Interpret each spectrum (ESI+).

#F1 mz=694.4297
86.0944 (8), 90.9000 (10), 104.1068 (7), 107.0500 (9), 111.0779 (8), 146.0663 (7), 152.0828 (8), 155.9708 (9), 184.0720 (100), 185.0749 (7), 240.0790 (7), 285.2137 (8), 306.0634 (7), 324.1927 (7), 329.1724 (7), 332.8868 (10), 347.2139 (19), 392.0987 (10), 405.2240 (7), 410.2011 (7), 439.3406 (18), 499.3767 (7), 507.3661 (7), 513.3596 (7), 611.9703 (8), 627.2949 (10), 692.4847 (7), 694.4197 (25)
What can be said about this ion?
Low-mass fragments fit 107.0500 C7H7O+, 104.1068 C5H14NO+. Retention time: 7.7 min.

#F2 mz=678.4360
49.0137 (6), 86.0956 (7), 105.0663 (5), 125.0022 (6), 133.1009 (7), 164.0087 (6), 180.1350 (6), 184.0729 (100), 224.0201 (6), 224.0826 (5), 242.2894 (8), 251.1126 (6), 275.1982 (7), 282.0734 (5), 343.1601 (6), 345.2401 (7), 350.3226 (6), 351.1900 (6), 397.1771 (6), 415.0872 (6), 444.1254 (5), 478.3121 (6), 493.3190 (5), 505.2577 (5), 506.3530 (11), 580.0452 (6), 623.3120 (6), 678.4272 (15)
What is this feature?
Low-mass fragments fit 133.1009 C10H13+, 86.0956 C5H12N+. Retention time: 7.7 min.

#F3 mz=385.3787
45.0220 (7), 67.0311 (5), 81.0662 (9), 102.0902 (10), 109.1207 (5), 124.1184 (8), 131.0856 (9, C10H11+), 149.1283 (14, C6H17N2O2+), 159.0116 (7), 160.1039 (11), 205.0010 (6), 221.1903 (12), 247.1245 (6), 267.2590 (6), 271.0912 (8), 275.1319 (6), 282.2032 (8), 293.2083 (7), 299.1300 (8), 305.2950 (8, C20H37N2+), 308.2474 (8), 321.9020 (10), 324.3262 (100, C21H42NO+), 325.3286 (28), 325.3708 (7), 326.3361 (5), 328.0729 (8), 340.3080 (8)
What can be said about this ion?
Best ion formula, uncertain: C23H49N2O2+. Confidence 0.57. Retention time: 7.8 min.
Possible structures for C23H48N2O2 [M+H]+ (probability): 13% N,N-dimethyl-3-(octadecanoylamino)propan-1-amine oxide, CCCCCCCCCCCCCCCCCC(=O)NCCC[N+](C)(C)[O-]; 4% N-[3-(2-hydroxyethylamino)propyl]octadecanamide, CCCCCCCCCCCCCCCCCC(=O)NCCCNCCO; 83% something else

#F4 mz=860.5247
157.1171 (10), 171.1386 (9, C10H19O2+), 184.0267 (8), 184.0728 (100), 185.0778 (10), 205.0977 (9, C9H18O3P+), 213.0651 (9), 223.1309 (9), 421.1918 (9), 454.3428 (9, C26H49NO3P+), 478.3243 (9), 489.3121 (11, C29H46O4P+), 499.6601 (10), 537.3923 (13, C28H58O7P+), 538.3919 (9, C27H56NO9+), 553.3564 (9), 582.2725 (10), 617.3954 (9), 648.4243 (10, C33H63NO9P+), 673.5112 (9), 716.3965 (9), 717.4420 (9), 732.5195 (9, C39H75NO9P+), 766.2452 (10), 797.4763 (9), 824.4985 (15), 826.5286 (13), 842.5560 (13)
What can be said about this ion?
Best ion formula, uncertain: C44H79NO13P+. A better scan would help confirm this. Confidence 0.80. Retention time: 7.8 min.

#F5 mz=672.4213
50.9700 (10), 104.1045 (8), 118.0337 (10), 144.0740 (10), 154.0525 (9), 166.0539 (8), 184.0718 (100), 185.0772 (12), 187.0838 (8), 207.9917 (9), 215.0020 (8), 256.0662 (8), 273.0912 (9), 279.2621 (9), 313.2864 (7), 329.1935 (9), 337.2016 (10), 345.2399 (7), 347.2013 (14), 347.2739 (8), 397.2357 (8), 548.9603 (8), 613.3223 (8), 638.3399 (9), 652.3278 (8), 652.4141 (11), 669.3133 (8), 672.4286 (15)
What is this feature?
Best ion formula, uncertain: C33H64NNaO9P+. A better scan would help confirm this. Retention time: 7.8 min.

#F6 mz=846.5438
147.1152 (8), 173.1337 (8), 184.0722 (100), 185.0741 (11), 185.0987 (10), 309.1411 (8), 310.0505 (7), 329.2124 (8, C21H29O3+), 335.2439 (7, C17H35O6+), 339.2742 (8), 341.3086 (8), 352.2888 (9), 385.2082 (9), 472.1702 (8), 478.3108 (8, C27H45NO4P+), 505.3501 (8, C30H49O6+), 523.1965 (8, C22H36O12P+), 644.3906 (13, C33H59NO9P+), 688.4503 (8), 703.5273 (8, C39H76O8P+), 792.5125 (8), 810.5241 (15, C44H77NO10P+), 828.5311 (12), 842.2333 (9), 842.5148 (8), 843.5422 (9), 844.5117 (12), 846.5436 (16, precursor)
Best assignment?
Best ion formula, uncertain: C44H81NO12P+. A better scan would help confirm this. Confidence 0.81. Retention time: 7.8 min.
Possible structures for C44H80NO12P [M+H]+ (probability): 5% CCCCCCCCCCCCCCCC(=O)OCC(COP(=O)([O-])OCC[N+](C)(C)C)OC(=O)CCCC=CCC1C2CC(OO2)C1C=CC(CCCCC)OO; 4% CCC=CCC(O)C=CC1OC(O)CC(O)C1CC=CCCCC(=O)OC(COC(=O)CCCCCCCCCCCCCCC)COP(=O)([O-])OCC[N+](C)(C)C; 3% CCCCCCC=CCCCCCCCC(=O)OC(COC(=O)CCCCC(=O)CC1C(O)CC(O)C1C=CC(O)CCCCC)COP(=O)([O-])OCC[N+](C)(C)C; 88% something else

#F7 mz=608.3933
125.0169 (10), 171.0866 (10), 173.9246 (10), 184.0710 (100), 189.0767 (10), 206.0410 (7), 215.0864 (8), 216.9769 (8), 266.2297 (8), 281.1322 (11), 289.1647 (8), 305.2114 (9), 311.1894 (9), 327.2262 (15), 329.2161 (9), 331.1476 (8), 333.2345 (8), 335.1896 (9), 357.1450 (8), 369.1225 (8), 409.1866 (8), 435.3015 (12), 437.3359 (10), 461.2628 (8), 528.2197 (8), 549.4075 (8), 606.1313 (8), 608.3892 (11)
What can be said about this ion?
Best ion formula, uncertain: C30H59NO9P+. A better scan would help confirm this. Retention time: 7.9 min.

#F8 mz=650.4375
86.0952 (8), 137.0605 (8, C8H9O2+), 142.0032 (10), 151.1352 (8), 167.0956 (7), 169.0800 (8), 175.1116 (9, C12H15O+), 183.8946 (8), 183.9808 (11), 184.0731 (100), 185.0735 (11), 211.0907 (10), 234.1312 (10), 245.1564 (9), 252.1969 (8, C15H26NO2+), 307.2847 (9), 319.2183 (9), 321.2373 (22), 322.2407 (8), 389.2768 (8), 393.3034 (8), 395.3086 (8), 408.3143 (8), 425.2198 (8), 461.3723 (10), 467.3409 (9), 494.3112 (8), 630.3493 (8)
Best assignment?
Probably PC 25:1;O, C33H64NO9P, as [M+H]+. Confidence 0.74. Retention time: 7.9 min.

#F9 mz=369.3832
85.0993 (11), 95.0863 (15, C7H11+), 97.0640 (7, C6H9O+), 97.1031 (7), 106.0833 (15), 108.0890 (7), 109.0977 (9), 122.0805 (7), 124.0852 (8), 132.0021 (6), 134.0196 (9), 155.0138 (6), 198.9777 (9), 225.8891 (8), 245.0507 (5), 250.0234 (4), 261.2614 (6), 267.2705 (10), 268.2641 (5, C17H34NO+), 271.1565 (5), 282.1364 (5), 311.2982 (7), 324.3240 (100, C21H42NO+), 324.3736 (8), 325.3336 (22), 326.3349 (6), 327.3279 (9), 369.3779 (17)
Identity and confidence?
Likely formula C23H48N2O ([M+H]+, ion C23H49N2O+). Confidence 0.77. Retention time: 8.0 min.
Possible structures for C23H48N2O [M+H]+ (probability): 46% Stearamidopropyl dimethylamine, CCCCCCCCCCCCCCCCCC(=O)NCCCN(C)C; 11% N-[3-(dimethylamino)propyl]-16-methylheptadecanamide, CC(C)CCCCCCCCCCCCCCC(=O)NCCCN(C)C; 43% something else

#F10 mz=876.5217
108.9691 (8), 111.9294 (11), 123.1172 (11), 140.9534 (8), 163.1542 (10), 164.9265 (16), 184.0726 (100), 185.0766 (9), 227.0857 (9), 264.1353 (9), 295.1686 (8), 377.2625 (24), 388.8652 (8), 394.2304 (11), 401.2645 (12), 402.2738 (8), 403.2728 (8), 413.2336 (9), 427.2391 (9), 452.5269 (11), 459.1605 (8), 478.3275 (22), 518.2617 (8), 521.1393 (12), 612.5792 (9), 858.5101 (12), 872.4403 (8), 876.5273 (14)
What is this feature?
Neutral losses: H2O to 858.5101. Low-mass fragments fit 123.1172 C9H15+. Retention time: 8.0 min.

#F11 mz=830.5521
81.9385 (6), 87.0421 (5), 96.9251 (5), 147.1228 (5), 161.1309 (5), 164.9214 (7), 183.1705 (6), 184.0722 (100), 185.0759 (10), 186.0733 (5), 235.0572 (5, C5H16O8P+), 279.2656 (5), 341.3139 (7), 363.2574 (6), 377.2758 (5), 421.2618 (5), 435.2315 (6), 481.3427 (5, C28H50O4P+), 508.3499 (5), 548.2581 (5), 618.3353 (5), 645.4504 (5, C35H66O8P+), 671.4607 (5), 687.4353 (6), 714.2255 (5), 812.5411 (5, C44H79NO10P+), 814.5639 (12), 830.5533 (16, precursor)
Annotation?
Best ion formula, uncertain: C44H81NO11P+. Confidence 0.90. Retention time: 8.1 min.

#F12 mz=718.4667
81.0287 (9), 86.0941 (9), 125.0005 (9, C2H6O4P+), 159.0819 (10), 159.8752 (9), 162.9030 (8), 184.0724 (100), 185.0782 (14), 186.0685 (9), 187.0759 (9, C12H11O2+), 222.0605 (8, C7H12NO7+), 261.0399 (8, C13H9O6+), 261.1106 (10), 267.0902 (9), 283.0923 (10, C10H20O7P+), 335.2577 (8, C21H35O3+), 363.9887 (11), 364.2922 (10), 368.1076 (8), 401.2637 (11, C18H42O7P+), 441.2444 (8), 452.7852 (8), 483.3856 (9), 498.2530 (13), 656.3608 (13), 700.4537 (12, C37H67NO9P+), 701.4475 (10), 718.4696 (16, precursor)
What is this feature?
A weak lead: PS 31:2, C37H68NO10P, [M+H]+. A better scan would help confirm this. Confidence 0.58. Retention time: 8.2 min.

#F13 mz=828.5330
124.9968 (5), 125.0924 (5), 169.0980 (5, C6H18O3P+), 184.0736 (100), 185.0742 (11), 264.2708 (4), 274.1794 (4, C17H24NO2+), 305.1764 (4, C18H25O4+), 340.3002 (4, C24H38N+), 378.1866 (4), 383.3378 (5), 399.2347 (5), 414.8188 (6), 417.1947 (7), 467.3233 (5), 478.3630 (4, C25H53NO5P+), 479.1633 (4), 490.9840 (5), 537.3988 (6), 589.1612 (5), 689.2642 (4), 704.3290 (5), 714.5371 (5), 810.5192 (5), 812.5826 (6), 813.5374 (6), 826.5375 (8), 828.5296 (14, precursor)
What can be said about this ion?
Best ion formula, uncertain: C44H79NO11P+. A better scan would help confirm this. Confidence 0.82. Retention time: 8.3 min.
Possible structures for C44H78NO11P [M+H]+ (probability): 27% CCCCCC=CCC1C(=CC2OC2CCCC(=O)OC(COC(=O)CCCCCCCCCCCCCCC)COP(=O)([O-])OCC[N+](C)(C)C)C(=O)CC1O; 73% something else

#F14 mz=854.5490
86.0998 (13), 184.0726 (100), 296.1291 (11, C18H18NO3+), 316.0829 (11, C16H14NO6+), 331.2128 (14, C17H31O6+), 337.0849 (11), 415.1756 (11, C23H27O7+), 421.1511 (11), 425.3634 (10, C26H49O4+), 462.9765 (10), 464.1150 (12), 481.7477 (10), 520.1733 (12), 537.3889 (11, C28H58O7P+), 537.4202 (13), 538.3984 (11), 637.4715 (10), 645.3100 (11), 653.5165 (11), 714.5007 (11), 756.3344 (11), 794.4984 (10, C43H73NO10P+), 834.7386 (10), 838.5326 (11, C46H79O11P+•), 851.5300 (21), 851.6106 (12), 852.5312 (24), 854.5532 (17, precursor)
Which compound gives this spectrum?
Best ion formula, uncertain: C46H81NO11P+. A better scan would help confirm this. Confidence 0.90. Retention time: 8.3 min.

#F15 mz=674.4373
89.0575 (5), 91.0817 (6), 104.1043 (9), 105.1087 (5), 123.9388 (6), 124.9966 (5), 165.0714 (6), 184.0726 (100), 185.0719 (19), 185.1012 (6), 186.0794 (5), 191.9215 (5), 269.0194 (8, C11H10O6P+), 300.1995 (7), 346.1924 (5), 378.3332 (13), 391.3340 (7, C22H48O3P+), 393.2948 (6), 399.2781 (5), 433.2913 (5), 447.1547 (6), 454.1089 (6), 461.0101 (5), 478.2191 (5, C21H37NO9P+), 480.1119 (5), 590.2227 (6), 640.3763 (5), 674.4403 (14, precursor)
Best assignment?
Best ion formula, uncertain: C35H65NO9P+. Confidence 0.79. Retention time: 8.4 min.

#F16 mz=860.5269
126.0948 (6), 135.1055 (6), 151.9180 (8), 161.8842 (7), 168.0448 (8, C11H6NO+), 183.9320 (8), 184.0726 (100), 185.0733 (7), 186.0752 (10), 205.0859 (7, C12H13O3+), 209.1402 (7), 222.0925 (6, C15H12NO+), 242.2235 (7), 243.0968 (6), 274.8972 (8), 293.2178 (7), 395.3040 (7), 419.2513 (6), 488.0764 (6), 503.1312 (7), 537.3911 (14, C28H58O7P+), 660.4156 (8), 688.4079 (7), 701.4456 (9), 718.4338 (8), 732.3891 (7), 838.5315 (14), 860.5193 (16, precursor)
What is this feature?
Best ion formula, uncertain: C44H79NO13P+. Confidence 0.78. Retention time: 8.4 min.

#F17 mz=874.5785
69.9546 (10), 125.0039 (10), 175.1384 (10), 184.0733 (100), 184.1095 (11, C6H19NO3P+), 315.8646 (9), 339.3011 (8), 349.2076 (12), 357.2775 (9, C24H37O2+), 359.1662 (9), 420.2185 (8, C26H30NO4+), 454.2635 (10), 473.1530 (10), 507.3611 (12, C30H52O4P+), 554.2842 (10), 588.3048 (8), 675.4905 (8), 690.6452 (9), 710.4011 (8), 729.4849 (8, C43H70O7P+), 780.5488 (8), 809.6275 (15), 856.5659 (16, C46H83NO11P+), 856.6299 (8), 857.5658 (8), 858.5883 (9), 871.5583 (13), 872.5833 (9)
Best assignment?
Likely formula C46H84NO12P ([M+H]+, ion C46H85NO12P+). Confidence 0.74. Retention time: 8.6 min.
Possible structures for C46H84NO12P [M+H]+ (probability): 6% CCCCCCCCC=CCCCCCCCC(=O)OCC(COP(=O)([O-])OCC[N+](C)(C)C)OC(=O)CCCC=CCC1C(O)CC(O)OC1C=CC(O)CCCCC; 4% CCCCCCCCCCCCCCCCCC(=O)OCC(COP(=O)([O-])OCC[N+](C)(C)C)OC(=O)CCCC=CCC1C2CC(OO2)C1C=CC(CCCCC)OO; 90% something else

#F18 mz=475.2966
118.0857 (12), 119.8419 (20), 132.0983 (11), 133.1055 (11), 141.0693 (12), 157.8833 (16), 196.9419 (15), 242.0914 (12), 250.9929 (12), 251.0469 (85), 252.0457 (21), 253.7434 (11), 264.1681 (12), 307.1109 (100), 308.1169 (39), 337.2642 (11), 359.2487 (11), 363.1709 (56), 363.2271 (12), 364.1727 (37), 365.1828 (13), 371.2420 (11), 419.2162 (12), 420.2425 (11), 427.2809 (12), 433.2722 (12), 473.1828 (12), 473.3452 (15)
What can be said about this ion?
Likely formula C28H43O4P ([M+H]+, ion C28H44O4P+). Retention time: 8.7 min.

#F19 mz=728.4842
50.9800 (10), 86.0943 (13), 164.9237 (14), 184.0727 (100), 184.1069 (11), 185.0732 (22), 205.1205 (11), 215.0982 (14), 244.8391 (9), 250.0612 (13), 265.9898 (11), 279.1559 (13), 288.9944 (15), 305.2150 (10, C22H27N+•), 317.1971 (11, C16H29O6+), 339.2745 (10), 343.1698 (9, C24H23O2+), 361.2630 (11, C22H35NO3+•), 363.2834 (12), 406.3445 (9, C22H49NO3P+), 409.7738 (10), 418.2149 (16), 496.3465 (11), 506.3477 (12, C29H48NO6+), 595.3881 (10, C37H56O4P+), 646.6236 (10), 665.3645 (11), 682.5282 (10)
Which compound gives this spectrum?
Best ion formula, uncertain: C39H71NO9P+. A better scan would help confirm this. Confidence 0.72. Retention time: 8.9 min.

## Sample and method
Sample origin: Mus musculus
Acquired on: maXis
Preparation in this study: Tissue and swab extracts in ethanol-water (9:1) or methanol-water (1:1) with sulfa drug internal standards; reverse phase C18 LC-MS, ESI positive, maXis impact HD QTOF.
Extract: methanol-water (1:1)
Health: healthy
Genotype: specific pathogen free
Sex: female
Method: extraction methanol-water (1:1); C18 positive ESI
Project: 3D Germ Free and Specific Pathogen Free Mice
